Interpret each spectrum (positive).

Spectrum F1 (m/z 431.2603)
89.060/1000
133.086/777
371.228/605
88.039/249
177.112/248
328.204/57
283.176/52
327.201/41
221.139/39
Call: Ion C17H39N2O10+, likely [M+NH4]+ of C17H35NO10; structure open. Retention 3.8 min.
Peak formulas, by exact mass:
88.039 C3H6NO2+
89.060 C4H9O2+
133.086 C6H13O3+
177.112 C8H17O4+
283.176 C12H27O7+
327.201 C14H31O8+
371.228 C16H35O9+
Ranked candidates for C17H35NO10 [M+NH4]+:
0.22 NC(=O)OCCOCCOCCOCCOCCOCCOCCOCCO (in silico)
0.78 other

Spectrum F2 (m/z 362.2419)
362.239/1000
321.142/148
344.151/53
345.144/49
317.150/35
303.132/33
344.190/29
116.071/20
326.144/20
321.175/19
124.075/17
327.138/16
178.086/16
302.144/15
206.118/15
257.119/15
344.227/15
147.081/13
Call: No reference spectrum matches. No confident formula. Low-mass fragments fit 124.075 C7H10NO+, 116.071 C5H10NO2+. Retention 3.8 min.

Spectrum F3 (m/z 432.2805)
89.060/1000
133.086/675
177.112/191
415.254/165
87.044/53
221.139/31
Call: Likely Nonaethylene glycol, OCCOCCOCCOCCOCCOCCOCCOCCOCCO (C18H38O10, [M+NH4]+). Retention 3.9 min.
Peak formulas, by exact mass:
87.044 C4H7O2+
89.060 C4H9O2+ (piece *CCOCCO)
133.086 C6H13O3+ (piece *CCOCCOCCO)
177.112 C8H17O4+ (piece *CCOCCOCCOCCO)
415.254 C18H39O10+
Ranked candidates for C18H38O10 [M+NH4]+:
0.88 Nonaethylene glycol, OCCOCCOCCOCCOCCOCCOCCOCCOCCO
0.12 other

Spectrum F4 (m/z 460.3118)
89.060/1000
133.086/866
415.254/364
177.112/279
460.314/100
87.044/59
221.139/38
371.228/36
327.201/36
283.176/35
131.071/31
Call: [M+NH4]+ of C20H42O10; best candidate, uncertain: PEG-10EO, CCOCCOCCOCCOCCOCCOCCOCCOCCOCCO. Likely class: Organooxygen compounds. Retention 3.9 min.
Peak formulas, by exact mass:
87.044 C4H7O2+
89.060 C4H9O2+
133.086 C6H13O3+
177.112 C8H17O4+
415.254 C18H39O10+
460.314 C20H46NO10+ precursor
Ranked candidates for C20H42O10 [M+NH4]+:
0.55 PEG-10EO, CCOCCOCCOCCOCCOCCOCCOCCOCCOCCO
0.45 other

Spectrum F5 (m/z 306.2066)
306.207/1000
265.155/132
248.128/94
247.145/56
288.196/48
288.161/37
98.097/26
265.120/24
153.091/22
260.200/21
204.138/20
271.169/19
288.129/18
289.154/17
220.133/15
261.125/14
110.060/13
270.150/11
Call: Ion formula probably C18H28NO3+. Retention 3.9 min.

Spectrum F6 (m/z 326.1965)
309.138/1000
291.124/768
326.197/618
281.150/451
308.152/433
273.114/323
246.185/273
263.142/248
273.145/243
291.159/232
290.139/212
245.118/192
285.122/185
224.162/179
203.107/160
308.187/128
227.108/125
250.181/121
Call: Probably not a sample metabolite as such: calcium adduct ion, CaC11H32N3O5+. Retention 4.0 min.

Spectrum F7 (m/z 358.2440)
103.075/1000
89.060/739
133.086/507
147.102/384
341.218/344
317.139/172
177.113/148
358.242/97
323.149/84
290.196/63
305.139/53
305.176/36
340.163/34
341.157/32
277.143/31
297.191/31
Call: Likely COCCOCCOCCOCCOCCOCCOCCO (C15H32O8, [M+NH4]+). Likely class: Organooxygen compounds. Retention 4.0 min.
Peak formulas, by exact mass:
89.060 C4H9O2+
103.075 C5H11O2+ (piece *CCOCCOC)
133.086 C6H13O3+
147.102 C7H15O3+ (piece *CCOCCOCCOC)
177.113 C8H17O4+
290.196 C14H28NO5+
341.218 C15H33O8+
358.242 C15H36NO8+ precursor
Ranked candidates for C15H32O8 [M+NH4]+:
0.74 COCCOCCOCCOCCOCCOCCOCCO
0.26 other

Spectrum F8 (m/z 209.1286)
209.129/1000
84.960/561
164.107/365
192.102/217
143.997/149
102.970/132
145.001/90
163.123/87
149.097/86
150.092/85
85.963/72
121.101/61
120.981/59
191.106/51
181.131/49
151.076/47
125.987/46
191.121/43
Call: Ion formula probably C11H17N2O2+. This scan alone may not settle the call. Retention 4.0 min.

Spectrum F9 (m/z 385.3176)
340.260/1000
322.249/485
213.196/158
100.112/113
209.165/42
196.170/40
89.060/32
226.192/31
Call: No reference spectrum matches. Formula candidates: C20H41N4O3+ (score 0.77, explains 88%). Top candidate: [M+H]+ of C20H40N4O3. Assuming C20H41N4O3+: main product ions: 340.260 C18H34N3O3+, 322.249 C18H32N3O2+, 213.196 C12H25N2O+, 209.165 C12H21N2O+, 100.112 C6H14N+. Precursor loses C2H7N to 340.260. Retention 4.0 min.

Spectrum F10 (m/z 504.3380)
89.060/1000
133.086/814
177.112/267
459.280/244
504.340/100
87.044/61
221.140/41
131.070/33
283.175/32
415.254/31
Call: [M+NH4]+ of C22H46O11; best candidate, uncertain: CCOCCOCCOCCOCCOCCOCCOCCOCCOCCOCCO. Likely class: Organooxygen compounds. Retention 4.1 min.
Peak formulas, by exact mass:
87.044 C4H7O2+
89.060 C4H9O2+
133.086 C6H13O3+
177.112 C8H17O4+
459.280 C20H43O11+
504.340 C22H50NO11+ precursor
Ranked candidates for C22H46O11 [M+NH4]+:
0.64 CCOCCOCCOCCOCCOCCOCCOCCOCCOCCOCCO
0.03 OCCOCCOCCOCCOCCCCOCCOCCOCCOCCOCCO
0.33 other

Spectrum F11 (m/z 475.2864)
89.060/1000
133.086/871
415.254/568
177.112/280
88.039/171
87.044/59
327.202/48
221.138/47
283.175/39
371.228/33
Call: Likely NC(=O)OCCOCCOCCOCCOCCOCCOCCOCCOCCO (C19H39NO11, [M+NH4]+). Retention 4.1 min.
Peak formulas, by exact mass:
87.044 C4H7O2+
88.039 C3H6NO2+
89.060 C4H9O2+ (piece *CCOCCO)
133.086 C6H13O3+ (piece *CCOCCOCCO)
177.112 C8H17O4+ (piece *CCOCCOCCOCCO)
221.138 C10H21O5+ (piece *CCOCCOCCOCCOCCO)
327.202 C14H31O8+ (piece *OCCOCCOCCOCCOCCOCCOCCO)
415.254 C18H39O10+ (piece *OCCOCCOCCOCCOCCOCCOCCOCCOCCO)
Ranked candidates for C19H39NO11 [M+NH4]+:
0.73 NC(=O)OCCOCCOCCOCCOCCOCCOCCOCCOCCO
0.27 other

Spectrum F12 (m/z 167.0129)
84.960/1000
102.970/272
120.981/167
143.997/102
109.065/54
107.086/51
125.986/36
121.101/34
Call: Reads as inorganic or metal-containing ion. Retention 4.1 min.

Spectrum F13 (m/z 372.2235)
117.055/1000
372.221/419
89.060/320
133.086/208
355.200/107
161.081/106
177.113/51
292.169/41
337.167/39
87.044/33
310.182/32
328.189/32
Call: Likely COC(=O)COCCOCCOCCOCCOCCOCCO (C15H30O9, [M+NH4]+). Retention 4.1 min.
Peak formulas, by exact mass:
89.060 C4H9O2+ (piece *CCOCCO)
117.055 C5H9O3+
133.086 C6H13O3+ (piece *CCOCCOCCO)
161.081 C7H13O4+
177.113 C8H17O4+ (piece *CCOCCOCCOCCO)
372.221 C15H34NO9+ precursor
Ranked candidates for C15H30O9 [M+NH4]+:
0.72 COC(=O)COCCOCCOCCOCCOCCOCCO
0.05 O=C(O)CCOCCOCCOCCOCCOCCOCCO
0.23 other

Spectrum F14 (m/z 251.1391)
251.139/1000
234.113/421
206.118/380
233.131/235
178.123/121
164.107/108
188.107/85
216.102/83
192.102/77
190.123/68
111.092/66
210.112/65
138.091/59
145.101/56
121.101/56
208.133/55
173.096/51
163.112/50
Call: Ion C13H19N2O3+, likely [M+H]+ of C13H18N2O3; structure open. Retention 4.1 min.
Peak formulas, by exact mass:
111.092 C6H11N2+
121.101 C9H13+
138.091 C8H12NO+
145.101 C11H13+
163.112 C11H15O+
164.107 C10H14NO+
173.096 C12H13O+
178.123 C11H16NO+
188.107 C12H14NO+
190.123 C12H16NO+
192.102 C11H14NO2+
206.118 C12H16NO2+
208.133 C12H18NO2+
210.112 C11H16NO3+
216.102 C13H14NO2+
234.113 C13H16NO3+
251.139 C13H19N2O3+ precursor

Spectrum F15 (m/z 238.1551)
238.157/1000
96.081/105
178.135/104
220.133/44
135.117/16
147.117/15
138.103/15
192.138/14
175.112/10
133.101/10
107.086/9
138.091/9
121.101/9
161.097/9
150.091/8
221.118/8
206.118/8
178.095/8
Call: Ion formula probably C12H20N3O2+. Retention 4.1 min.
Peak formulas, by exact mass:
96.081 C6H10N+
107.086 C8H11+
121.101 C9H13+
133.101 C10H13+
135.117 C10H15+
138.091 C8H12NO+
138.103 C7H12N3+
147.117 C11H15+
150.091 C9H12NO+
161.097 C11H13O+
178.135 C10H16N3+
238.157 C12H20N3O2+ precursor

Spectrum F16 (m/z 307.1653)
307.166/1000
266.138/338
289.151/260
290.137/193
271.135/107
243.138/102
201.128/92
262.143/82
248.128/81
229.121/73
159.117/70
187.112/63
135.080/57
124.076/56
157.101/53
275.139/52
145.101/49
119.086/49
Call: Ion formula probably C16H23N2O4+. Retention 4.1 min.

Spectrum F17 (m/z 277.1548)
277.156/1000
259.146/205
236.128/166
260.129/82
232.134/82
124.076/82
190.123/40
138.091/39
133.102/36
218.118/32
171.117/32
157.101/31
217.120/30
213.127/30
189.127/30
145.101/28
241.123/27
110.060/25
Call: The ion is C15H21N2O3+. Retention 4.2 min.
Peak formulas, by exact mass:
110.060 C6H8NO+
124.076 C7H10NO+
133.102 C10H13+
138.091 C8H12NO+
145.101 C11H13+
157.101 C12H13+
171.117 C13H15+
189.127 C13H17O+
190.123 C12H16NO+
218.118 C13H16NO2+
232.134 C14H18NO2+
236.128 C13H18NO3+
260.129 C15H18NO3+
277.156 C15H21N2O3+ precursor

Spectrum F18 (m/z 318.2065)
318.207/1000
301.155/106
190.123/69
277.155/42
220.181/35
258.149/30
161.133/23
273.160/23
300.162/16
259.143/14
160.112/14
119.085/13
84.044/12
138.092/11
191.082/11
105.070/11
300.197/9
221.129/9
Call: Ion formula probably C19H28NO3+. Retention 4.2 min.

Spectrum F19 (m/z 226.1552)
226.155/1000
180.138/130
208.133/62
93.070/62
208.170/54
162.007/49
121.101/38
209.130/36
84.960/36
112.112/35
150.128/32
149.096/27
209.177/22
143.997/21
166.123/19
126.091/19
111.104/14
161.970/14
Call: Ion formula probably C11H20N3O2+. Another ion of the same compound would help confirm this. Retention 4.2 min.

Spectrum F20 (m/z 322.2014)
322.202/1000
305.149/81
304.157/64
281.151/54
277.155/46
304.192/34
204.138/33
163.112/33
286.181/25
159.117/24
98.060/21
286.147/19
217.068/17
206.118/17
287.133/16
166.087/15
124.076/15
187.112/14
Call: Ion formula probably C18H28NO4+. Retention 4.2 min.

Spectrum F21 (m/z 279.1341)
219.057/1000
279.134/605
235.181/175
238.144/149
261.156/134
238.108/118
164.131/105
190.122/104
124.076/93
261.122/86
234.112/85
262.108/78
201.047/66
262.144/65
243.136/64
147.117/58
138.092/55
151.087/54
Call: The ion is C14H19N2O4+. This scan alone may not settle the call. Retention 4.2 min.

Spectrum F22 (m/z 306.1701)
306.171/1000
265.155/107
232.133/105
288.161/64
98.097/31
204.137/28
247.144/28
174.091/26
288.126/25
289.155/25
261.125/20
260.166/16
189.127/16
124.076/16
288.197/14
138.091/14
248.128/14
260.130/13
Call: The ion is C17H24NO4+. Retention 4.2 min.

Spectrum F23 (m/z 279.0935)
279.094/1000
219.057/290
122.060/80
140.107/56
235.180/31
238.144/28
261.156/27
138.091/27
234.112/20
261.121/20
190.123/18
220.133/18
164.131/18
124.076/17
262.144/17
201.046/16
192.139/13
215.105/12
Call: Ion formula probably C18H16OP+. This scan alone may not settle the call. Retention 4.3 min.

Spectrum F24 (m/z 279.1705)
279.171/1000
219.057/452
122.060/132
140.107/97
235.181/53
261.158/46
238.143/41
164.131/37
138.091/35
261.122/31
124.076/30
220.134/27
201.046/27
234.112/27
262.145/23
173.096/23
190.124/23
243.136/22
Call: The ion is C15H23N2O3+. This scan alone may not settle the call. Retention 4.3 min.

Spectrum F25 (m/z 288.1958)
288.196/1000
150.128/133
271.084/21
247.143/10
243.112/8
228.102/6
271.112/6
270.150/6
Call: The ion is C18H26NO2+. This scan alone may not settle the call. Retention 4.3 min.
Peak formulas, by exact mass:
150.128 C10H16N+
288.196 C18H26NO2+ precursor

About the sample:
Source given for the study: environmental samples
Instrument: Q Exactive
Extract: solid phase extraction (PPL), methanol
Material: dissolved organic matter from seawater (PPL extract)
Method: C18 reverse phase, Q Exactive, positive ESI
Title: Lab ETNP 2017 and 2018
MassIVE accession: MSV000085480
